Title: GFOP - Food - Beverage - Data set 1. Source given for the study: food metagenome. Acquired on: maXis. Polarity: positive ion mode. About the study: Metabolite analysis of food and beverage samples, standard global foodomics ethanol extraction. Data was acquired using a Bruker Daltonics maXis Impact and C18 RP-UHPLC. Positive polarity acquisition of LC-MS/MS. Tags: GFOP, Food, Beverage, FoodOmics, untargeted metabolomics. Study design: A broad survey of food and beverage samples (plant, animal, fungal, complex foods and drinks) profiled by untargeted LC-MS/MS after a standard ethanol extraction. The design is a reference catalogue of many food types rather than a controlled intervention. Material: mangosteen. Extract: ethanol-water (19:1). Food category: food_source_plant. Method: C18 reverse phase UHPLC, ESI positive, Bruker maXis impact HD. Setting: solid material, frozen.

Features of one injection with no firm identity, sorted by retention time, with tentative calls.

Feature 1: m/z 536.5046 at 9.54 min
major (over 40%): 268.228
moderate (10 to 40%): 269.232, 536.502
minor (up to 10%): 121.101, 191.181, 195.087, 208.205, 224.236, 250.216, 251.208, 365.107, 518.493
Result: Tentative composition C34H66NO3+.
Peaks:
- 250.216: C16H28NO+
- 268.228: C16H30NO2+
- 536.502: C34H66NO3+ precursor

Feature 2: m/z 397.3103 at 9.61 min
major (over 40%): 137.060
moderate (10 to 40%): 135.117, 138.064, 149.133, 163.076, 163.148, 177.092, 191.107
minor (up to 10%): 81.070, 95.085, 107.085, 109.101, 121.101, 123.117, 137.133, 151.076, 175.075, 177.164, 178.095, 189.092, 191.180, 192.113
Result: Likely delta-Tocotrienol, CC(C)=CCCC(C)=CCCC(C)=CCCC1(C)CCc2cc(O)cc(C)c2O1 or a close isomer (C27H40O2, [M+H]+). Likely class: Prenol lipids.
Possible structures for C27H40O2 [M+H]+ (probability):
- delta-Tocotrienol, CC(C)=CCCC(C)=CCCC(C)=CCCC1(C)CCc2cc(O)cc(C)c2O1: 15%
- something else: 85%
Peaks:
- 81.070: C6H9+
- 95.085: C7H11+
- 107.085: C8H11+
- 109.101: C8H13+
- 121.101: C9H13+
- 123.117: C9H15+
- 135.117: C10H15+
- 137.060: C8H9O2+
- 137.133: C10H17+
- 149.133: C11H17+
- 151.076: C9H11O2+
- 163.076: C10H11O2+
- 163.148: C12H19+
- 175.075: C11H11O2+
- 177.092: C11H13O2+
- 177.164: C13H21+
- 189.092: C12H13O2+
- 191.107: C12H15O2+
- 191.180: C14H23+

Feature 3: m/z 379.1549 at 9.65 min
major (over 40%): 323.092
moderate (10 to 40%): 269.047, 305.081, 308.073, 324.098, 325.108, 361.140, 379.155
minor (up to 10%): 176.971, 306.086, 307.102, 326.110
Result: C23H23O5+; most likely C23H22O5 as [M+H]+. No structure assigned. Likely class: Benzopyrans.
Peaks:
- 305.081: C19H13O4+ loss of C4H10O
- 323.092: C19H15O5+ loss of C4H8
- 325.108: C19H17O5+ loss of C4H6
- 379.155: C23H23O5+ precursor

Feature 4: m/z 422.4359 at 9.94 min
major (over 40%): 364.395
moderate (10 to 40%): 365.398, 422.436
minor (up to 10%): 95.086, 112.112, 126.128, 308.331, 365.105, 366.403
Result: Tentative composition C28H56NO+.
Peaks:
- 95.086: C7H11+
- 364.395: C25H50N+ loss of C3H6O
- 422.436: C28H56NO+ precursor

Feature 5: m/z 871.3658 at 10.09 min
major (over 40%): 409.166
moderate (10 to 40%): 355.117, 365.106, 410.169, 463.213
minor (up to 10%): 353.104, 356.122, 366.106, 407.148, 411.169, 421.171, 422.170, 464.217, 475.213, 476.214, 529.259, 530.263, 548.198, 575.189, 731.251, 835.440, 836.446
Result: Tentative composition C52H55O12+.
Peaks:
- 355.117: C20H19O6+
- 407.148: C24H23O6+
- 409.166: C24H25O6+
- 421.171: C18H29O11+
- 463.213: C28H31O6+
- 475.213: C29H31O6+
- 529.259: C33H37O6+

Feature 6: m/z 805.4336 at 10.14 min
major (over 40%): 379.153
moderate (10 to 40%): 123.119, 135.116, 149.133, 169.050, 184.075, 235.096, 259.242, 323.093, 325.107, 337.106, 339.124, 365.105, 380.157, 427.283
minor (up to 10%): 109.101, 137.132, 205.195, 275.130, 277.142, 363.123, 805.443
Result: Small ions: 137.132 C10H17+, 109.101 C8H13+.

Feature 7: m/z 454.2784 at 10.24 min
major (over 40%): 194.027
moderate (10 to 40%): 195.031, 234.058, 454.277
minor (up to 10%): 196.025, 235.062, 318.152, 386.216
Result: Formula candidates: C22H41NNaO7+, score 0.35.

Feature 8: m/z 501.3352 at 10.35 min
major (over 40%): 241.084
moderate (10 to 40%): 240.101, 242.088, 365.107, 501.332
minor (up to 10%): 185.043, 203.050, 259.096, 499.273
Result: Tentative composition C32H46NaO3+. This ion alone may not settle the call.
Peaks:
- 241.084: C13H14NaO3+
- 501.332: C32H46NaO3+ precursor

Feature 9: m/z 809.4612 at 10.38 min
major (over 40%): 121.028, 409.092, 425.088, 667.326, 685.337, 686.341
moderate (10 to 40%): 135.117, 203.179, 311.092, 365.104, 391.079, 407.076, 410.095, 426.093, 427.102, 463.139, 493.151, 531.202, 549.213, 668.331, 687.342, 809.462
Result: Small ions: 135.117 C10H15+.

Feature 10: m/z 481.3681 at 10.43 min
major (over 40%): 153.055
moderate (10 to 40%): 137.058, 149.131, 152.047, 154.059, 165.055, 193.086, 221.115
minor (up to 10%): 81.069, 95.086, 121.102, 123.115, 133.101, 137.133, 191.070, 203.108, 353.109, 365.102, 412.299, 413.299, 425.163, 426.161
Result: Tentative composition C32H49O3+. Likely class: Prenol lipids.
Peaks:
- 81.069: C6H9+
- 95.086: C7H11+
- 121.102: C9H13+
- 133.101: C10H13+
- 137.133: C10H17+
- 149.131: C11H17+
- 152.047: C8H8O3+•
- 153.055: C8H9O3+
- 165.055: C9H9O3+
- 191.070: C11H11O3+
- 193.086: C11H13O3+
- 203.108: C13H15O2+

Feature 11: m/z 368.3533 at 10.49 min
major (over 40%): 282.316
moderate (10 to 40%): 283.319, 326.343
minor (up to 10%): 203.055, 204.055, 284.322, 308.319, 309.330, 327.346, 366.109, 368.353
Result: Tentative composition C23H46NO2+. This scan alone may not settle the call.
Peaks:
- 282.316: C19H40N+ loss of C4H6O2
- 368.353: C23H46NO2+ precursor

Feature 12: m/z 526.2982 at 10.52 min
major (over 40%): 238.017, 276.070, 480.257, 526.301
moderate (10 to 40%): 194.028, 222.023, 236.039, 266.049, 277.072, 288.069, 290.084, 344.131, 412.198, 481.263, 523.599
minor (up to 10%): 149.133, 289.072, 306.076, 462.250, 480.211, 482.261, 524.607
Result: Losses from the precursor: C2H6O to 480.257.

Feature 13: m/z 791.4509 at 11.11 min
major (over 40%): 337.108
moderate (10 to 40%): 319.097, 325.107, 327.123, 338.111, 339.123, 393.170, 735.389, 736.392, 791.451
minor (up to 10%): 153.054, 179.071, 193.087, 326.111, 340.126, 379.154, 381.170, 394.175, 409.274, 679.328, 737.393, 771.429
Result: Losses from the precursor: C4H8 to 735.389. Small ions: 153.054 C8H9O3+.

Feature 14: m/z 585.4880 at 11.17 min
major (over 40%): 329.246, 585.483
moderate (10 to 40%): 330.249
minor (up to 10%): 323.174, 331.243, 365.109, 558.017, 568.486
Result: Formula candidates: C38H65O4+, score 0.32.

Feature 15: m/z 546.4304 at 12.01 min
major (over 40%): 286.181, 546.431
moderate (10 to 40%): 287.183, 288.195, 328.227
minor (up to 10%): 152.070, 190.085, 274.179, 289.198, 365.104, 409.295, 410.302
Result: Tentative composition C37H56NO2+.
Peaks:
- 286.181: C18H24NO2+
- 288.195: C18H26NO2+
- 328.227: C21H30NO2+
- 546.431: C37H56NO2+ precursor

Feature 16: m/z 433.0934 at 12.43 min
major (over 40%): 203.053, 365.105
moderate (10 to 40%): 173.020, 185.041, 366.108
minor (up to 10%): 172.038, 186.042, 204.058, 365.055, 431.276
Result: Formula candidates: C20H16F3N4O2S+, score 0.22.
